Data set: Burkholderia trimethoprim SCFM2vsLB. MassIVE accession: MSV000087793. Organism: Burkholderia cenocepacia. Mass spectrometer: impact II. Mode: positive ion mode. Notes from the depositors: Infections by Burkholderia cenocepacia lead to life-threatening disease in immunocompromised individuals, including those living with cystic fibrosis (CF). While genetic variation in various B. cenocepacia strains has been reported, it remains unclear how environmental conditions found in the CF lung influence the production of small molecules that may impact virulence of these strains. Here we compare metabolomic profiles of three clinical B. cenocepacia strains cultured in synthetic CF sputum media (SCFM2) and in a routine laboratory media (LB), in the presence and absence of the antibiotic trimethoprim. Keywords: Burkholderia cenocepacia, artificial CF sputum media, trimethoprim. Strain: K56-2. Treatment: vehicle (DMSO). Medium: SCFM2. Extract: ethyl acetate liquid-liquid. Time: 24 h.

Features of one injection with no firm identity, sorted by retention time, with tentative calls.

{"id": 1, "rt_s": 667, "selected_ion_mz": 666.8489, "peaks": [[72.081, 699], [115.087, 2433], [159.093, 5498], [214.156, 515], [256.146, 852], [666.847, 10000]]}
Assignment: By mass alone: 115.087 C5H11N2O+, 72.081 C4H10N+. No formula scored well. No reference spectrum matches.

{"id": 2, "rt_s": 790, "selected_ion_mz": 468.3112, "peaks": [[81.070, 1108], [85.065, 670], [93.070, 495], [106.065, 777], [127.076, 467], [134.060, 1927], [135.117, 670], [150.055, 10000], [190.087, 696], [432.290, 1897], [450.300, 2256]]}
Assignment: Ion C29H42NO4+, likely [M+H]+ of C29H41NO4; structure open.
Chance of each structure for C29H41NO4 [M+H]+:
  Xanthomonic acid, CC(=CCCC(C)=CCc1cc(C(=O)O)ccc1N)CCC=C(C)CCC=C(C)CCC(=O)O 0.48
  other 0.52
Peaks:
  m/z 81.070 C6H9+
  m/z 85.065 C5H9O+
  m/z 93.070 C7H9+
  m/z 106.065 C7H8N+
  m/z 127.076 C7H11O2+
  m/z 134.060 C8H8NO+
  m/z 135.117 C10H15+
  m/z 150.055 C8H8NO2+
  m/z 190.087 C11H12NO2+
  m/z 432.290 C29H38NO2+ (loss of 2 H2O)
  m/z 450.300 C29H40NO3+ (loss of H2O)

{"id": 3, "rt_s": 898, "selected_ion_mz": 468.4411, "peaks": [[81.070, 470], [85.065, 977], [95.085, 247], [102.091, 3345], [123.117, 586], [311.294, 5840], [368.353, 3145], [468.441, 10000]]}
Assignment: Likely CCCCCCCCCCCCCCCCCC(=O)OCCN1C(C)(C)CC(O)CC1(C)C or a close isomer (C29H57NO3, [M+H]+).
Chance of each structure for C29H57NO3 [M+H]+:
  CCCCCCCCCCCCCCCCCC(=O)OCCN1C(C)(C)CC(O)CC1(C)C 0.71
  other 0.29
Peaks:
  m/z 81.070 C6H9+
  m/z 85.065 C5H9O+
  m/z 95.085 C7H11+
  m/z 102.091 C5H12NO+
  m/z 123.117 C9H15+
  m/z 311.294 C20H39O2+ (loss of C9H19NO)
  m/z 368.353 C23H46NO2+ (loss of C6H12O)
  m/z 468.441 C29H58NO3+ (precursor)

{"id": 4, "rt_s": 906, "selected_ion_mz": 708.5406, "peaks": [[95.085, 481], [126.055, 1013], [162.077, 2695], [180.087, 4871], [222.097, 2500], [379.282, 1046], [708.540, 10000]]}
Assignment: Tentatively Bacteriohopanetetrol carbapseudopentose ether, CC(CCC(O)C(O)C(O)COC1C(N)C(O)C(O)C1(O)CO)C1CCC2(C)C1CCC1(C)C2CCC2C3(C)CCCC(C)(C)C3CCC21C (C41H73NO8, [M+H]+).
Chance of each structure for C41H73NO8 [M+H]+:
  Bacteriohopanetetrol carbapseudopentose ether, CC(CCC(O)C(O)C(O)COC1C(N)C(O)C(O)C1(O)CO)C1CCC2(C)C1CCC1(C)C2CCC2C3(C)CCCC(C)(C)C3CCC21C 0.64
  Bacteriohopanetetrol glucosamine, CC(CCC(O)C(O)C(O)COC1OC(CO)C(O)C(O)C1N)C1CCC2(C)C1CCC1(C)C2CCC2C3(C)CCCC(C)(C)C3CCC21C 0.04
  other 0.32
Peaks:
  m/z 95.085 C7H11+
  m/z 126.055 C6H8NO2+
  m/z 162.077 C6H12NO4+
  m/z 180.087 C6H14NO5+
  m/z 222.097 C8H16NO6+
  m/z 379.282 C23H39O4+
  m/z 708.540 C41H74NO8+ (precursor)

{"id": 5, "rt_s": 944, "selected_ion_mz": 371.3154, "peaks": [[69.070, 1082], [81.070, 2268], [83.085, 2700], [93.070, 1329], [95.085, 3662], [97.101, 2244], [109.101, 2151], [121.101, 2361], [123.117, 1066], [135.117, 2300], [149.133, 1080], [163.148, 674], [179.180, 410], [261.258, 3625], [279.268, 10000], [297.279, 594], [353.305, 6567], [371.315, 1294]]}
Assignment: Tentatively the lipid MG 19:1 (C22H42O4, [M+H]+).
Peaks:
  m/z 69.070 C5H9+
  m/z 81.070 C6H9+
  m/z 83.085 C6H11+
  m/z 93.070 C7H9+
  m/z 95.085 C7H11+
  m/z 97.101 C7H13+
  m/z 109.101 C8H13+
  m/z 121.101 C9H13+
  m/z 123.117 C9H15+
  m/z 135.117 C10H15+
  m/z 149.133 C11H17+
  m/z 163.148 C12H19+
  m/z 179.180 C13H23+ (loss of C9H20O4)
  m/z 261.258 C19H33+ (loss of C3H10O4)
  m/z 279.268 C19H35O+ (loss of C3H8O3)
  m/z 297.279 C19H37O2+ (loss of C3H6O2)
  m/z 353.305 C22H41O3+ (loss of H2O)
  m/z 371.315 C22H43O4+ (precursor)

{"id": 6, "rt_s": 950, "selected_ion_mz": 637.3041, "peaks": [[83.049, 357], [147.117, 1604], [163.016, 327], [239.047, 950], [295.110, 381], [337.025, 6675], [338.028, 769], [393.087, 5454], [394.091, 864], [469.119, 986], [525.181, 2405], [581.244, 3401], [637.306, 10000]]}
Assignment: Tentative composition C33H51O8P2+.
Peaks:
  m/z 83.049 C5H7O+
  m/z 147.117 C11H15+
  m/z 163.016 C5H8O4P+
  m/z 393.087 C15H23O8P2+
  m/z 469.119 C21H27O8P2+ (loss of C12H24)
  m/z 525.181 C25H35O8P2+ (loss of C8H16)
  m/z 581.244 C29H43O8P2+ (loss of C4H8)
  m/z 637.306 C33H51O8P2+ (precursor)

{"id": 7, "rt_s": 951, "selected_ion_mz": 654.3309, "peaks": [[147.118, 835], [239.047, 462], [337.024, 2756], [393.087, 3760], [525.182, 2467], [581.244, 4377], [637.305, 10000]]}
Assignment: Tentatively CC(C)(C)c1ccc(OP2(=O)OCC3(CO2)COP(=O)(Oc2ccc(C(C)(C)C)cc2C(C)(C)C)OC3)c(C(C)(C)C)c1 (C33H50O8P2, [M+NH4]+).
Chance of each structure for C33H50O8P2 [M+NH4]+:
  CC(C)(C)c1ccc(OP2(=O)OCC3(CO2)COP(=O)(Oc2ccc(C(C)(C)C)cc2C(C)(C)C)OC3)c(C(C)(C)C)c1 0.62
  other 0.38
Peaks:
  m/z 147.118 C11H15+
  m/z 393.087 C15H23O8P2+
  m/z 525.182 C25H35O8P2+ (loss of C8H19N)
  m/z 581.244 C29H43O8P2+ (loss of C4H11N)
  m/z 637.305 C33H51O8P2+ (loss of NH3)

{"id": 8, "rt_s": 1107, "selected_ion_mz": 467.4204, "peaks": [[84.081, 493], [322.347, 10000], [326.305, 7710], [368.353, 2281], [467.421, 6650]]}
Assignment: Tentative composition C28H55N2O3+.
Peaks:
  m/z 84.081 C5H10N+
  m/z 322.347 C22H44N+ (loss of C6H11NO3)
  m/z 326.305 C20H40NO2+ (loss of C8H15NO)
  m/z 368.353 C23H46NO2+ (loss of C5H9NO)
  m/z 467.421 C28H55N2O3+ (precursor)

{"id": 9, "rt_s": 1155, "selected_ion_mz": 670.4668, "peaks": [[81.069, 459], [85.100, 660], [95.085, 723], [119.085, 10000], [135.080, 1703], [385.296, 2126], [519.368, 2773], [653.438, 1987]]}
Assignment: Tentative composition C40H64NO7+.
Chance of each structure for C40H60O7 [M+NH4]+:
  CCCCCCCCCCCCCCCC(=O)OCC(O)C1OC(c2ccc(C)c(C)c2)OC2COC(c3ccc(C)c(C)c3)OC21 (in silico) 0.11
  CCCCCCCCCCCCCCCC(=O)OC(CO)C1OC(c2ccc(C)c(C)c2)OC2COC(c3ccc(C)c(C)c3)OC21 (in silico) 0.03
  other 0.86
Peaks:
  m/z 81.069 C6H9+
  m/z 85.100 C6H13+
  m/z 95.085 C7H11+
  m/z 119.085 C9H11+
  m/z 135.080 C9H11O+
  m/z 385.296 C22H41O5+
  m/z 519.368 C31H51O6+ (loss of C9H13NO)
  m/z 653.438 C40H61O7+ (loss of NH3)

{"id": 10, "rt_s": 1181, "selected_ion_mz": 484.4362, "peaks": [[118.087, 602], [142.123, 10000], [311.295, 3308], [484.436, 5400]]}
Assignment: Tentative composition C29H58NO4+.
Peaks:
  m/z 118.087 C5H12NO2+
  m/z 142.123 C8H16NO+
  m/z 311.295 C20H39O2+ (loss of C9H19NO2)
  m/z 484.436 C29H58NO4+ (precursor)

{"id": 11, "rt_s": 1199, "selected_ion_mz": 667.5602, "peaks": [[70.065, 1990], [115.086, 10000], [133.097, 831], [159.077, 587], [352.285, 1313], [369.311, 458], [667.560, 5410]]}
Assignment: Ion C39H75N2O6+, likely [M+H]+ of C39H74N2O6; structure open. Likely class: Carboxylic acids and derivatives. This scan alone may not settle the call.
Peaks:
  m/z 70.065 C4H8N+
  m/z 115.086 C5H11N2O+
  m/z 133.097 C5H13N2O2+
  m/z 159.077 C6H11N2O3+
  m/z 352.285 C21H38NO3+
  m/z 369.311 C21H41N2O3+
  m/z 667.560 C39H75N2O6+ (precursor)

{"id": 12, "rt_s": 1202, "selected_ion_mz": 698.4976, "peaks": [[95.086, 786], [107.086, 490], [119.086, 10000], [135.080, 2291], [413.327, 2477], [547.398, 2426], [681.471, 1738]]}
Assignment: Tentative composition C42H68NO7+.
Chance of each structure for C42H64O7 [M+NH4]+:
  CCCCCCCCCCCCCCCCCC(=O)OCC(O)C1OC(c2ccc(C)c(C)c2)OC2COC(c3ccc(C)c(C)c3)OC21 0.33
  other 0.67
Peaks:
  m/z 95.086 C7H11+
  m/z 107.086 C8H11+
  m/z 119.086 C9H11+
  m/z 135.080 C9H11O+
  m/z 413.327 C24H45O5+
  m/z 547.398 C33H55O6+ (loss of C9H13NO)
  m/z 681.471 C42H65O7+ (loss of NH3)

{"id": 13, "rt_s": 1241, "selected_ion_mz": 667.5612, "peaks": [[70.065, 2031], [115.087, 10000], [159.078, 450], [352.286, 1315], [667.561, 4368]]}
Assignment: Tentative composition C39H75N2O6+.
Peaks:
  m/z 70.065 C4H8N+
  m/z 115.087 C5H11N2O+
  m/z 159.078 C6H11N2O3+
  m/z 352.286 C21H38NO3+
  m/z 667.561 C39H75N2O6+ (precursor)

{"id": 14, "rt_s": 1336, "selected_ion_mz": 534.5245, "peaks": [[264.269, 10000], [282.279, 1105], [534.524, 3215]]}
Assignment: Tentatively the lipid Cer 35:1;O2 (C35H69NO3, [M+H-H2O]+).
Peaks:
  m/z 264.269 C18H34N+
  m/z 282.279 C18H36NO+
  m/z 534.524 C35H68NO2+ (precursor)

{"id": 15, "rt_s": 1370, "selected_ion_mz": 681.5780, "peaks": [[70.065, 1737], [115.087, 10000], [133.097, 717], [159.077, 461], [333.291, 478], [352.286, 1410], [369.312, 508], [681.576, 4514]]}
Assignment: [M+H]+ of C40H76N2O6; a weak lead is CCCCCCCCCCCCCC(CC(=O)NC(CCCN)C(=O)O)OC(=O)CC(O)CCCCCCCC1CC1CCCCCC or something close to it.
Chance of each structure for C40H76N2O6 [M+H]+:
  CCCCCCCCCCCCCC(CC(=O)NC(CCCN)C(=O)O)OC(=O)C(O)CCCCCCCCC1CC1CCCCCC 0.30
  CCCCCCCCCCCCCC(CC(=O)NC(CCCN)C(=O)O)OC(=O)CC(O)CCCCCCCC1CC1CCCCCC 0.30
  other 0.40
Peaks:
  m/z 70.065 C4H8N+
  m/z 115.087 C5H11N2O+
  m/z 133.097 C5H13N2O2+
  m/z 159.077 C6H11N2O3+
  m/z 333.291 C21H37N2O+
  m/z 352.286 C21H38NO3+
  m/z 681.576 C40H77N2O6+ (precursor)
